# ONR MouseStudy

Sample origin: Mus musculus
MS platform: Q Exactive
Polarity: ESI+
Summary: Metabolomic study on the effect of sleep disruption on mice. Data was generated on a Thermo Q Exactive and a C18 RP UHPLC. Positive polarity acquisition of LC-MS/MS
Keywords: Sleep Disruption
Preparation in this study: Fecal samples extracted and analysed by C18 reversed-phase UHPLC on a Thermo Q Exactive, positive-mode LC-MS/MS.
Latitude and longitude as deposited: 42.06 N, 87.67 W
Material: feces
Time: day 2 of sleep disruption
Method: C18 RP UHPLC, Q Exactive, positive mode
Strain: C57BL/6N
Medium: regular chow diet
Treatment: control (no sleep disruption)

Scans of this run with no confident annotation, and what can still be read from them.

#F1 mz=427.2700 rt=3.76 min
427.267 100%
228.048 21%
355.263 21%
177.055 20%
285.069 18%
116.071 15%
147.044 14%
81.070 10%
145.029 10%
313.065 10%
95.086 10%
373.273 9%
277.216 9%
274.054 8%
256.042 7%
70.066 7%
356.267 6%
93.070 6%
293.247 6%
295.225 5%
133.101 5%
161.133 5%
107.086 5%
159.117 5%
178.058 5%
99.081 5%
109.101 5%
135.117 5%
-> By mass alone: 161.133 C12H17+, 159.117 C12H15+, 135.117 C10H15+, 133.101 C10H13+, 116.071 C5H10NO2+, 109.101 C8H13+, 107.086 C8H11+, 95.086 C7H11+, 93.070 C7H9+, 81.070 C6H9+, 70.066 C4H8N+. Commonly read as 70.066 (proline immonium), though other structures fit.

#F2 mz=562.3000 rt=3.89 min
429.300 100% "C24H45O4S+"
482.348 54% "C27H48NO6+ loss of SO3"
430.305 36%
411.288 27%
483.353 21%
515.229 16%
383.294 15% "C26H39O2+"
412.291 14%
365.283 12% "C26H37O+"
81.070 12% "C6H9+"
95.086 11% "C7H11+"
159.116 10% "C12H15+"
75.026 7% "C3H7S+"
145.101 7% "C11H13+"
428.296 7%
243.173 7% "C17H23O+"
105.070 6% "C8H9+"
173.132 6% "C13H17+"
213.163 6% "C16H21+"
119.085 6% "C9H11+"
109.101 6% "C8H13+"
86.097 5%
516.230 5%
84.081 5%
67.055 5% "C5H7+"
384.297 5%
431.282 5%
149.133 5% "C11H17+"
-> Best ion formula, uncertain: C27H48NO9S+. This scan alone may not settle the call. Estimated probability 0.50.

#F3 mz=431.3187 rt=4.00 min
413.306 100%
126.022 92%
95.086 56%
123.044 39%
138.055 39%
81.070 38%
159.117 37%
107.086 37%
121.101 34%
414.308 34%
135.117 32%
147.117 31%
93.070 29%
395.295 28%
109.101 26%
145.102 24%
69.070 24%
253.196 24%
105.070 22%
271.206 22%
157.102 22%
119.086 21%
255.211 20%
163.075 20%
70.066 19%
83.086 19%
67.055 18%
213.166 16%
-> By mass alone: 159.117 C12H15+, 157.102 C12H13+, 147.117 C11H15+, 145.102 C11H13+, 135.117 C10H15+, 121.101 C9H13+, 119.086 C9H11+, 109.101 C8H13+, 107.086 C8H11+, 105.070 C8H9+, 95.086 C7H11+, 93.070 C7H9+, 83.086 C6H11+, 81.070 C6H9+, 70.066 C4H8N+, 69.070 C5H9+, 67.055 C5H7+. Commonly read as 70.066 (proline immonium), though other structures fit.

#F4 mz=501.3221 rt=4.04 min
126.022 100%
59.050 99% "C3H7O+"
95.086 96% "C7H11+"
464.282 91%
159.117 86% "C12H15+"
119.085 83% "C9H11+"
175.148 82% "C13H19+"
187.148 71% "C14H19+"
107.086 70% "C8H11+"
161.133 69% "C12H17+"
121.101 67% "C9H13+"
465.296 67%
173.132 66% "C13H17+"
145.101 66% "C11H13+"
147.117 65% "C11H15+"
133.101 65% "C10H13+"
81.070 61% "C6H9+"
185.133 57% "C14H17+"
109.101 56% "C8H13+"
199.148 55% "C15H19+"
285.185 55% "C19H25O2+"
93.070 52% "C7H9+"
135.117 49% "C10H15+"
105.070 47% "C8H9+"
157.101 45% "C12H13+"
171.117 42% "C13H15+"
203.143 38% "C14H19O+"
217.160 34% "C15H21O+"
-> Composition C30H45O6+; not identified further. This scan alone may not settle the call. Estimated probability 0.93.

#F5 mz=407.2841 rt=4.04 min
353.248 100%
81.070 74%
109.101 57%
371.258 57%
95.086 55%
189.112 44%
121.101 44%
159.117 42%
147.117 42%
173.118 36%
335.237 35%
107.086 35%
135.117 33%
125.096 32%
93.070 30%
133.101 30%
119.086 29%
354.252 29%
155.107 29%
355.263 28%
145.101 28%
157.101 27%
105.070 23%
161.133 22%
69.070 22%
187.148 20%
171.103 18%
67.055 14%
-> By mass alone: 161.133 C12H17+, 159.117 C12H15+, 157.101 C12H13+, 147.117 C11H15+, 145.101 C11H13+, 135.117 C10H15+, 133.101 C10H13+, 121.101 C9H13+, 119.086 C9H11+, 109.101 C8H13+, 107.086 C8H11+, 105.070 C8H9+, 95.086 C7H11+, 93.070 C7H9+, 81.070 C6H9+, 69.070 C5H9+, 67.055 C5H7+.

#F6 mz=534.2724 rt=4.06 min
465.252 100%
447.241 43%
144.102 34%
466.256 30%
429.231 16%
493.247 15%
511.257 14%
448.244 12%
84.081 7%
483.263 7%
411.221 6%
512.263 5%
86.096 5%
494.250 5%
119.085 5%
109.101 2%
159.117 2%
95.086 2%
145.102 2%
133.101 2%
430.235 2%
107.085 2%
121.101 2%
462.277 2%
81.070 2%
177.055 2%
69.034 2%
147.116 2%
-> By mass alone: 86.096 C5H12N+, 84.081 C5H10N+. Candidate ion formulas, none certain: C25H44NO9S+, score 0.25.

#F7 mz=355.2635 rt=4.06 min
355.264 100% "C24H35O2+ precursor"
179.034 55%
310.273 45%
159.117 24% "C12H15+"
95.086 15% "C7H11+"
292.263 14%
81.070 14% "C6H9+"
299.091 13%
145.101 13% "C11H13+"
147.117 12% "C11H15+"
133.101 12% "C10H13+"
213.164 12% "C16H21+"
105.070 12% "C8H9+"
161.133 11% "C12H17+"
337.252 11% "C24H33O+ loss of H2O"
197.044 11%
199.148 11% "C15H19+"
107.085 11% "C8H11+"
173.132 10% "C13H17+"
119.086 10% "C9H11+"
121.101 9% "C9H13+"
109.101 8% "C8H13+"
135.117 8% "C10H15+"
93.070 7% "C7H9+"
175.148 7% "C13H19+"
180.037 7%
227.180 7% "C17H23+"
319.243 6% "C24H31+ loss of 2 H2O"
-> Composition C24H35O2+; not identified further. Likely class: Steroids and steroid derivatives. Estimated probability 0.94.

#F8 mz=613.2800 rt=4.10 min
462.267 100% "C22H40NO9+"
337.252 41%
126.022 40% "C2H8NO3S+"
480.277 33%
463.270 33%
319.242 25%
498.287 17%
227.143 15% "C16H19O+"
481.280 13%
209.132 13%
208.064 12% "C7H14NO4S+"
338.256 11%
140.068 11%
213.164 10% "C16H21+"
591.284 10%
227.179 9% "C17H23+"
499.291 8%
133.101 7% "C10H13+"
147.044 6% "C9H7O2+"
95.086 5% "C7H11+"
121.101 5% "C9H13+"
159.117 4% "C12H15+"
177.054 4% "C10H9O3+"
86.096 4%
81.070 4%
93.070 4%
131.085 4%
516.300 3%
-> [M+NH4]+ of C26H45NO10S2; a weak lead is 3-Sulfocholyltaurine, CC(CCC(=O)NCCS(=O)(=O)O)C1CCC2C3C(O)CC4CC(OS(=O)(=O)O)CCC4(C)C3CC(O)C12C or something close to it. Likely class: Steroids and steroid derivatives. Estimated probability 0.52.
Structure candidates for C26H45NO10S2 [M+NH4]+, most likely first: 0.28 3-Sulfocholyltaurine, CC(CCC(=O)NCCS(=O)(=O)O)C1CCC2C3C(O)CC4CC(OS(=O)(=O)O)CCC4(C)C3CC(O)C12C; 0.14 CC(CCC(=O)NCCS(=O)(=O)O)C1CCC2C3C(OS(=O)(=O)O)CC4CC(O)CCC4(C)C3CC(O)C12C; 0.03 CC(CCC(=O)NCCS(=O)(=O)O)C1CCC2C3C(O)CC4CC(O)CCC4(C)C3CC(OS(=O)(=O)O)C12C (in silico); 0.55 none of these

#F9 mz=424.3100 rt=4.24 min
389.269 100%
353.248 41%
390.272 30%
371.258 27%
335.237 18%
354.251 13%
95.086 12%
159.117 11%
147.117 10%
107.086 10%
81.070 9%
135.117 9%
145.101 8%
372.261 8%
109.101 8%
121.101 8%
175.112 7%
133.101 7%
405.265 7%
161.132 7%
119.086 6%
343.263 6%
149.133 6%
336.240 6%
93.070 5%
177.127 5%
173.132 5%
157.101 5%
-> By mass alone: 173.132 C13H17+, 161.132 C12H17+, 159.117 C12H15+, 157.101 C12H13+, 149.133 C11H17+, 147.117 C11H15+, 145.101 C11H13+, 135.117 C10H15+, 133.101 C10H13+, 121.101 C9H13+, 119.086 C9H11+, 109.101 C8H13+, 107.086 C8H11+, 95.086 C7H11+, 93.070 C7H9+, 81.070 C6H9+.

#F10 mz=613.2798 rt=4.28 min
462.268 100%
480.279 41%
126.022 39% "C2H8NO3S+"
337.253 39%
463.270 29%
319.241 24%
498.290 21% "C23H48NO6S2+"
208.064 16% "C7H14NO4S+"
227.143 15% "C16H19O+"
162.055 14% "C9H8NO2+"
209.132 14%
338.254 12%
481.280 11%
213.163 9% "C16H21+"
516.300 9% "C26H46NO7S+ loss of H3NO3S"
159.117 9% "C12H15+"
140.068 6%
107.086 5% "C8H11+"
85.065 4%
227.180 4%
133.101 4%
91.926 4%
499.288 4%
199.147 4%
86.097 3%
281.228 3%
81.070 3%
320.248 3%
-> [M+NH4]+ of C26H45NO10S2; a weak lead is 3-Sulfocholyltaurine, CC(CCC(=O)NCCS(=O)(=O)O)C1CCC2C3C(O)CC4CC(OS(=O)(=O)O)CCC4(C)C3CC(O)C12C or something close to it. Likely class: Steroids and steroid derivatives. Estimated probability 0.52.
Structure candidates for C26H45NO10S2 [M+NH4]+, most likely first: 0.28 3-Sulfocholyltaurine, CC(CCC(=O)NCCS(=O)(=O)O)C1CCC2C3C(O)CC4CC(OS(=O)(=O)O)CCC4(C)C3CC(O)C12C; 0.14 CC(CCC(=O)NCCS(=O)(=O)O)C1CCC2C3C(OS(=O)(=O)O)CC4CC(O)CCC4(C)C3CC(O)C12C; 0.03 CC(CCC(=O)NCCS(=O)(=O)O)C1CCC2C3C(O)CC4CC(O)CCC4(C)C3CC(OS(=O)(=O)O)C12C (in silico); 0.55 none of these

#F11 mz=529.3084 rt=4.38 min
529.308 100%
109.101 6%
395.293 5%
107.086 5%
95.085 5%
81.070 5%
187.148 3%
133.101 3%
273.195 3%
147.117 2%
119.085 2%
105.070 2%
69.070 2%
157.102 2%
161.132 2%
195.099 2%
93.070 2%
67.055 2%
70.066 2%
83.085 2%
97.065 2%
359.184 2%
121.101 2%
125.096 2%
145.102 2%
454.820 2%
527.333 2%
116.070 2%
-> By mass alone: 161.132 C12H17+, 157.102 C12H13+, 147.117 C11H15+, 145.102 C11H13+, 133.101 C10H13+, 119.085 C9H11+, 116.070 C5H10NO2+, 109.101 C8H13+, 107.086 C8H11+, 105.070 C8H9+, 95.085 C7H11+, 93.070 C7H9+, 83.085 C6H11+, 81.070 C6H9+, 70.066 C4H8N+, 69.070 C5H9+, 67.055 C5H7+. Commonly read as 70.066 (proline immonium), though other structures fit. Candidate ion formulas, none certain: C30H45N2O4S+, score 0.16.

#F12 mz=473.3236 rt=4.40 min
95.086 100% "C7H11+"
119.086 83% "C9H11+"
107.086 70% "C8H11+"
173.133 65% "C13H17+"
159.117 65% "C12H15+"
161.133 64% "C12H17+"
109.101 61% "C8H13+"
133.101 59% "C10H13+"
121.101 59% "C9H13+"
187.148 55% "C14H19+"
135.117 54% "C10H15+"
81.070 52% "C6H9+"
175.148 48% "C13H19+"
145.101 48% "C11H13+"
147.117 47% "C11H15+"
201.164 44% "C15H21+"
149.133 42% "C11H17+"
189.164 41% "C14H21+"
199.148 40% "C15H19+"
185.133 37% "C14H17+"
111.081 33% "C7H11O+"
93.070 32% "C7H9+"
163.148 30% "C12H19+"
123.117 29% "C9H15+"
105.070 27% "C8H9+"
157.102 27% "C12H13+"
191.143 23% "C13H19O+"
203.180 22% "C15H23+"
-> Ion C29H45O5+, likely [M+H]+ of C29H44O5; structure open. This scan alone may not settle the call. Estimated probability 0.80.

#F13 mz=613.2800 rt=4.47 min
462.268 100%
126.022 38% "C2H8NO3S+"
337.252 35%
463.270 30%
140.068 27%
480.279 26%
227.143 17% "C16H19O+"
319.242 17%
338.256 15%
498.286 15%
208.062 14% "C10H10NO4+"
159.117 12% "C12H15+"
481.280 10%
209.132 6%
95.085 6% "C7H11+"
162.055 5% "C9H8NO2+"
227.180 5% "C17H23+"
320.247 5%
119.086 5% "C9H11+"
199.148 5% "C15H19+"
105.070 4% "C8H9+"
109.101 4% "C8H13+"
135.117 4% "C10H15+"
213.163 4% "C16H21+"
145.101 4% "C11H13+"
81.070 4%
67.055 4%
445.475 4%
-> [M+NH4]+ of C26H45NO10S2; a weak lead is 3-Sulfocholyltaurine, CC(CCC(=O)NCCS(=O)(=O)O)C1CCC2C3C(O)CC4CC(OS(=O)(=O)O)CCC4(C)C3CC(O)C12C or something close to it. Likely class: Steroids and steroid derivatives. Estimated probability 0.52.
Structure candidates for C26H45NO10S2 [M+NH4]+, most likely first: 0.28 3-Sulfocholyltaurine, CC(CCC(=O)NCCS(=O)(=O)O)C1CCC2C3C(O)CC4CC(OS(=O)(=O)O)CCC4(C)C3CC(O)C12C; 0.14 CC(CCC(=O)NCCS(=O)(=O)O)C1CCC2C3C(OS(=O)(=O)O)CC4CC(O)CCC4(C)C3CC(O)C12C; 0.03 CC(CCC(=O)NCCS(=O)(=O)O)C1CCC2C3C(O)CC4CC(O)CCC4(C)C3CC(OS(=O)(=O)O)C12C (in silico); 0.55 none of these

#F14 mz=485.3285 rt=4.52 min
162.113 100%
95.086 71% "C7H11+"
187.148 65% "C14H19+"
173.133 64% "C13H17+"
159.117 62% "C12H15+"
107.086 60% "C8H11+"
145.102 59% "C11H13+"
81.070 57% "C6H9+"
119.086 56% "C9H11+"
121.101 55% "C9H13+"
133.101 55% "C10H13+"
161.132 54% "C12H17+"
147.117 48% "C11H15+"
109.101 46% "C8H13+"
175.148 44% "C13H19+"
111.081 39% "C7H11O+"
135.117 38% "C10H15+"
105.070 34% "C8H9+"
123.080 34% "C8H11O+"
233.155 34% "C15H21O2+"
203.143 33% "C14H19O+"
157.102 32% "C12H13+"
215.143 30% "C15H19O+"
171.116 30% "C13H15+"
199.148 30% "C15H19+"
123.117 26% "C9H15+"
93.070 26% "C7H9+"
185.133 25% "C14H17+"
-> Composition C30H45O5+; not identified further. Estimated probability 0.92.

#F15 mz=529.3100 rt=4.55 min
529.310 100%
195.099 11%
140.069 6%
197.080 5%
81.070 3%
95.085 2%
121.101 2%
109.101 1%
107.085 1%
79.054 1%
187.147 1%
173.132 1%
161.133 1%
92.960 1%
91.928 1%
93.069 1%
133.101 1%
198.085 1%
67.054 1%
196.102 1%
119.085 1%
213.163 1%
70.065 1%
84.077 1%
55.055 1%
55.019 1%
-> By mass alone: 161.133 C12H17+, 133.101 C10H13+, 121.101 C9H13+, 119.085 C9H11+, 109.101 C8H13+, 107.085 C8H11+, 95.085 C7H11+, 93.069 C7H9+, 81.070 C6H9+, 79.054 C6H7+, 70.065 C4H8N+, 67.054 C5H7+, 55.055 C4H7+, 55.019 C3H3O+.

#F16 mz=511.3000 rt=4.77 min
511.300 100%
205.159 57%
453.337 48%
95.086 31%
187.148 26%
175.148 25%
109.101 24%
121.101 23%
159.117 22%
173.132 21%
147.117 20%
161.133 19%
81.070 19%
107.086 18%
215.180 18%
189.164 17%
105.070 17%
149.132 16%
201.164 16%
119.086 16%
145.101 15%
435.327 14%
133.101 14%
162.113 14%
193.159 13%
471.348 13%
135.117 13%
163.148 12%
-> By mass alone: 173.132 C13H17+, 163.148 C12H19+, 161.133 C12H17+, 159.117 C12H15+, 149.132 C11H17+, 147.117 C11H15+, 135.117 C10H15+, 133.101 C10H13+, 121.101 C9H13+, 119.086 C9H11+, 109.101 C8H13+, 107.086 C8H11+, 105.070 C8H9+, 95.086 C7H11+, 81.070 C6H9+.

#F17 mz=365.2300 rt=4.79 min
365.230 100% "C19H34NaO5+ precursor"
347.219 17% "C19H32NaO4+ loss of H2O"
95.085 8% "C7H11+"
69.070 4% "C5H9+"
57.070 4% "C4H9+"
81.070 4% "C6H9+"
348.225 3%
109.101 3% "C8H13+"
97.102 3% "C7H13+"
93.070 2% "C7H9+"
79.055 2% "C6H7+"
173.133 2% "C13H17+"
189.051 2%
145.932 2%
97.932 2%
67.055 2% "C5H7+"
-> Best ion formula, uncertain: C19H34NaO5+. Estimated probability 0.60.

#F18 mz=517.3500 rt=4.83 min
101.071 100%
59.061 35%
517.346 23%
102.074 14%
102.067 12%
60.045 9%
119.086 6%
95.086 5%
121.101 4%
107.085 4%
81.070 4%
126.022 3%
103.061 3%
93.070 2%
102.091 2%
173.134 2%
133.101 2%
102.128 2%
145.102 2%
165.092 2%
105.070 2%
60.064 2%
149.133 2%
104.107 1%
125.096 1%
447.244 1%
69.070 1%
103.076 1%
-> Best ion formula, uncertain: C31H49O6+. This scan alone may not settle the call. Much of the strong signal is not assigned to this ion.

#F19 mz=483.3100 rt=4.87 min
69.045 100%
483.307 36% "C28H44NaO5+ precursor"
119.086 32% "C9H11+"
159.117 25% "C12H15+"
185.133 24% "C14H17+"
187.148 23% "C14H19+"
175.148 23% "C13H19+"
95.086 23% "C7H11+"
249.148 22%
299.258 22% "C18H35O3+"
217.159 21% "C15H21O+"
465.301 21% "C28H42NaO4+ loss of H2O"
107.086 20% "C8H11+"
145.101 19% "C11H13+"
121.101 19% "C9H13+"
81.070 18% "C6H9+"
173.133 18% "C13H17+"
437.306 17% "C27H42NaO3+ loss of CH2O2"
133.101 17% "C10H13+"
199.148 16% "C15H19+"
203.143 16% "C14H19O+"
147.117 15% "C11H15+"
161.133 15% "C12H17+"
109.101 14% "C8H13+"
85.029 12% "C4H5O2+"
135.117 11% "C10H15+"
189.163 11% "C14H21+"
93.070 10% "C7H9+"
-> Ion C28H44NaO5+, likely [M+Na]+ of C28H44O5; structure open. Estimated probability 0.72.
